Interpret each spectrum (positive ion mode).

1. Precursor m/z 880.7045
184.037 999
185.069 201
Tentatively the lipid PC O-44:5 (C52H96NO7P, [M+H]+). What was isolated is the M+2 isotope of that ion. (p = 0.54). It comes off at 1435 s.

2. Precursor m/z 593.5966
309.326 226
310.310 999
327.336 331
[M+H]+ of C38H76N2O2; probably CCCCCCCCCCCCCCCCCC(=O)NCCNC(=O)CCCCCCCCCCCCCCCCC or a near isomer. (p = 0.75). It comes off at 1438 s.
Assigned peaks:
- m/z 309.326 C20H41N2+
- m/z 310.310 C20H40NO+
- m/z 327.336 C20H43N2O+
Chance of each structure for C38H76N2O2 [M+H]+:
- CCCCCCCCCCCCCCCCCC(=O)NCCNC(=O)CCCCCCCCCCCCCCCCC (75%)
- not listed (25%)

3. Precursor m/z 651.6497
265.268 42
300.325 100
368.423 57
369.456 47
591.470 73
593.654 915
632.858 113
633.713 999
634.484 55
Reads as inorganic or metal-containing ion. A better scan would help confirm this. (p = 0.78). It comes off at 1439 s.

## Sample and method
Organism: Homo sapiens
Instrument: LTQ Velos ETD
Run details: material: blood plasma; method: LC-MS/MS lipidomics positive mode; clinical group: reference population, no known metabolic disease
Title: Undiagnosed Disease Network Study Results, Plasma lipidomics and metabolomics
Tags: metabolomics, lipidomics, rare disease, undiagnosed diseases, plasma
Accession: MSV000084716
